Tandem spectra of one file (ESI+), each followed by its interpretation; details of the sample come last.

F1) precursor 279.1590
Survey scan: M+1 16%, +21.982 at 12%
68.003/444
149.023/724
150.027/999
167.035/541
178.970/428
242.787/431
Likely formula C16H22O4 ([M+H]+, ion C16H23O4+). Much of the strong signal is not assigned to this ion. It comes off at 129 s. CE 21.

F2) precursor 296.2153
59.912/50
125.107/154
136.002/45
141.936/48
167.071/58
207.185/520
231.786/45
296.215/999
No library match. Formula candidates: C16H30N3S+ 0.29. It comes off at 129 s. CE 21.

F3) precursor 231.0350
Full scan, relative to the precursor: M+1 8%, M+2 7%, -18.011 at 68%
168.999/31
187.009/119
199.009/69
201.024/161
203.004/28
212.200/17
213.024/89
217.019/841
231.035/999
Reads as metal adduct ion. It comes off at 130 s. CE 21.

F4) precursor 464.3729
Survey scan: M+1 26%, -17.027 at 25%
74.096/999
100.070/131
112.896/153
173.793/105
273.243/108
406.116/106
Best ion formula, uncertain: C28H50NO4+. A better scan would help confirm this. It comes off at 130 s. CE 21.
Annotated peaks: m/z 74.096 C4H12N+

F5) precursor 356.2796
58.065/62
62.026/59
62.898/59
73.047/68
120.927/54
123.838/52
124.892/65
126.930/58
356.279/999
Best ion formula, uncertain: C20H38NO4+. A better scan would help confirm this. It comes off at 130 s. CE 21.

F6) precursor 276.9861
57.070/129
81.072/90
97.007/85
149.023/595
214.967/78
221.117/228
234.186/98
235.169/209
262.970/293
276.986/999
Reads as inorganic or metal-containing ion. A better scan would help confirm this. The spectrum may be mixed. It comes off at 130 s. CE 21.

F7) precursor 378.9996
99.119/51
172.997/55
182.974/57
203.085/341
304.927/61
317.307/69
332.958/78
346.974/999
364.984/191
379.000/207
Reads as inorganic or metal-containing ion. It comes off at 130 s. CE 21.

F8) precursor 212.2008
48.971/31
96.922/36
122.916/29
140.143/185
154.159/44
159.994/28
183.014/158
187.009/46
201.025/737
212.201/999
Best ion formula, uncertain: C13H26NO+. It comes off at 131 s. CE 21.

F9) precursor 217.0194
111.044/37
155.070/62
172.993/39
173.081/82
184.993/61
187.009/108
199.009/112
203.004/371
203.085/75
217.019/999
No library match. Formula candidates: C8H10ClN2OS+ 0.57; C7H10N2O2PS+ 0.20. If right, neutral C8H9ClN2OS, [M+H]+. Under C8H10ClN2OS+: main product ions: 203.004 C7H8ClN2OS+, 199.009 C8H8ClN2S+, 187.009 C7H8ClN2S+, 184.993 C7H6ClN2S+, 172.993 C6H6ClN2S+. Mass differences fit H2O to 199.009, CH2O to 187.009, CH4O to 184.993. It comes off at 131 s. CE 21.

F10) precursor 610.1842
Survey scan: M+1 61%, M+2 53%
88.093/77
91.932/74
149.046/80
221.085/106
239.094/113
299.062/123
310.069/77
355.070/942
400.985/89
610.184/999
Reads as siloxane background ion. A better scan would help confirm this. It comes off at 131 s. CE 21.

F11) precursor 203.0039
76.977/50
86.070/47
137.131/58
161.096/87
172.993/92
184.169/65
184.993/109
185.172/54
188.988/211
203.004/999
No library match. Formula candidates: C7H8ClN2OS+ 0.18. Mass differences fit H2O to 184.993, CH2O to 172.993. It comes off at 131 s. CE 21.

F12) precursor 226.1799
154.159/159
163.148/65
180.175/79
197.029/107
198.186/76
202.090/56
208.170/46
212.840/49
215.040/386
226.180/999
Best ion formula, uncertain: C13H24NO2+. This spectrum alone may not be enough to confirm it. The spectrum may be mixed. It comes off at 131 s. CE 21.

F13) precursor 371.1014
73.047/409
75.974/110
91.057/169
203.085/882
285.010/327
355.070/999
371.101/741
Reads as siloxane background ion. It comes off at 132 s. CE 21.

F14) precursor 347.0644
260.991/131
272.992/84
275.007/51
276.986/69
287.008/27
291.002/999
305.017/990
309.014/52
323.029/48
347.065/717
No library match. Formula candidates: C18H20BrO2+ 0.12. Mass differences fit C3H6 to 305.017, C4H8 to 291.002. It comes off at 132 s. CE 21.

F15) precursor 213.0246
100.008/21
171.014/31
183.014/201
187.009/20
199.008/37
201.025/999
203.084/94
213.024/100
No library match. Formula candidates: C9H10ClN2S+ 0.59; C6H13O4S2+ 0.18. If right, neutral C9H9ClN2S, [M+H]+. It comes off at 132 s. CE 21.

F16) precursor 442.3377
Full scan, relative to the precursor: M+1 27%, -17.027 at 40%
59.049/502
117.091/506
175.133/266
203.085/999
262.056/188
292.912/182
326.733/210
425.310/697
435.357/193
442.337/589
Ion formula C21H48NO8+; adduct and structure open. It comes off at 132 s. CE 21.

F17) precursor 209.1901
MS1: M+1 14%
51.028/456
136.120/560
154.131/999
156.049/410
Best ion formula, uncertain: C14H25O+. A better scan would help confirm this. Much of the strong signal is not assigned to this ion. It comes off at 132 s. CE 21.

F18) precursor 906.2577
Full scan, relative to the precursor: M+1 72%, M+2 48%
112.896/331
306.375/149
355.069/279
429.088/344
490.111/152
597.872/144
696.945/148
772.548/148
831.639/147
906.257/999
Reads as siloxane background ion. A better scan would help confirm this. It comes off at 133 s. CE 21.

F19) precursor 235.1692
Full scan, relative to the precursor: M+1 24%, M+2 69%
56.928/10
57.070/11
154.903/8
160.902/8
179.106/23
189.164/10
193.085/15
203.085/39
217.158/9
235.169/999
Best ion formula, uncertain: C15H23O2+. It comes off at 133 s. CE 21.

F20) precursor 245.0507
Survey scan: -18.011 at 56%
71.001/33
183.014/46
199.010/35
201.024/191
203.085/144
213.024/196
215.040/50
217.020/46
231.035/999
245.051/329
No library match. Formula candidates: C10H14ClN2OS+ 0.51; C9H14N2O2PS+ 0.18. If right, neutral C10H13ClN2OS, [M+H]+. Under C10H14ClN2OS+: assigned ions: 231.035 C9H12ClN2OS+, 217.020 C8H10ClN2OS+, 215.040 C9H12ClN2S+, 213.024 C9H10ClN2S+, 201.024 C8H10ClN2S+. Mass differences fit CH4O to 213.024. It comes off at 133 s. CE 21.

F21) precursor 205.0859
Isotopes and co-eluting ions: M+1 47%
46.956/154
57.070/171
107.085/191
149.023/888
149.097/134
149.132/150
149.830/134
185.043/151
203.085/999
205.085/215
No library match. Formula: undetermined. Mass differences fit C4H8 to 149.023. It comes off at 133 s. CE 21.

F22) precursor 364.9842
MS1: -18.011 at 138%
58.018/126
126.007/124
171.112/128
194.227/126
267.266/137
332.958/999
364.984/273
Reads as inorganic or metal-containing ion. A better scan would help confirm this. It comes off at 134 s. CE 21.

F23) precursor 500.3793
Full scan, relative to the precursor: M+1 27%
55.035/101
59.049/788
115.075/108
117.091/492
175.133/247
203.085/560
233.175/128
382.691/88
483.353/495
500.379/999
[M+NH4]+ of C24H50O9, probably PPG (8), CC(O)COC(C)COC(C)COC(C)COC(C)COC(C)COC(C)COC(C)CO. It comes off at 134 s. CE 21.
Ranked candidates for C24H50O9 [M+NH4]+: 84% PPG (8), CC(O)COC(C)COC(C)COC(C)COC(C)COC(C)COC(C)COC(C)CO | 16% none of these
Annotated peaks: m/z 59.049 C3H7O+ | m/z 115.075 C6H11O2+ | m/z 117.091 C6H13O2+ | m/z 175.133 C9H19O3+ | m/z 233.175 C12H25O4+ | m/z 483.353 C24H51O9+ loss of NH3 | m/z 500.379 C24H54NO9+ precursor

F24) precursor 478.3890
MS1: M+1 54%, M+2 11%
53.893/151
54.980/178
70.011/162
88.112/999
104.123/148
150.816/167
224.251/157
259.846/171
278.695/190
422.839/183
Best ion formula, uncertain: C29H52NO4+. Much of the strong signal is not assigned to this ion. It comes off at 134 s. CE 21.

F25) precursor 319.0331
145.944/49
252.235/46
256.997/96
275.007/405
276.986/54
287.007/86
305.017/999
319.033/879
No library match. Formula candidates: C8H15O11S+ 0.75; C16H16BrO2+ 0.11. Under C8H15O11S+: main product ions: 305.017 C7H13O11S+, 287.007 C7H11O10S+, 276.986 C5H9O11S+, 275.007 C6H11O10S+, 256.997 C6H9O9S+. It comes off at 134 s. CE 21.

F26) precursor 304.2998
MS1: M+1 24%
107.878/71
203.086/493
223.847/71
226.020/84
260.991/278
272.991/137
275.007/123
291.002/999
Ion formula C21H38N+; adduct and structure open. A better scan would help confirm this. Much of the strong signal is not assigned to this ion. It comes off at 134 s. CE 21.

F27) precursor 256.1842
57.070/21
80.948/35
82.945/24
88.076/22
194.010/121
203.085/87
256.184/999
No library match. Formula: undetermined. The spectrum may be mixed. It comes off at 134 s. CE 21.

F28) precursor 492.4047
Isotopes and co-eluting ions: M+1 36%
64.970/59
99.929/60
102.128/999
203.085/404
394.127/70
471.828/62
Best ion formula, uncertain: C30H54NO4+. It comes off at 135 s. CE 21.
Annotated peaks: m/z 102.128 C6H16N+

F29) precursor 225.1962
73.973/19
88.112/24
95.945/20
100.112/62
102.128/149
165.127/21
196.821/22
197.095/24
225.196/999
[M+H]+ of C13H24N2O, probably Dicyclohexylurea, O=C(NC1CCCCC1)NC1CCCCC1. The spectrum may be mixed. It comes off at 135 s. CE 21.
Ranked candidates for C13H24N2O [M+H]+: 88% Dicyclohexylurea, O=C(NC1CCCCC1)NC1CCCCC1 | 12% none of these
Annotated peaks: m/z 88.112 C5H14N+ | m/z 100.112 C6H14N+ (piece *NC1CCCCC1) | m/z 102.128 C6H16N+ | m/z 165.127 C11H17O+ loss of C2H8N2 | m/z 225.196 C13H25N2O+ precursor

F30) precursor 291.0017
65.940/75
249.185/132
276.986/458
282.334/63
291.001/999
Reads as inorganic or metal-containing ion. It comes off at 135 s. CE 21.

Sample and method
Sample origin: Homo sapiens; human cytomegalovirus
Acquired on: Thermo Orbitrap Exploris 240
Preparation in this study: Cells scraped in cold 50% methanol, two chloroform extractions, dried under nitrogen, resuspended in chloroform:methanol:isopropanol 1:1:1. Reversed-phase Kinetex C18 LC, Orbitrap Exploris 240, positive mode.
Dose: 100 ug/mL
Treatment: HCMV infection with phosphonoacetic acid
Method: positive mode, reversed phase C18
Material: cultured primary fibroblast cells
Strain: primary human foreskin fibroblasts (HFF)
Time: 72 hours post infection
Study: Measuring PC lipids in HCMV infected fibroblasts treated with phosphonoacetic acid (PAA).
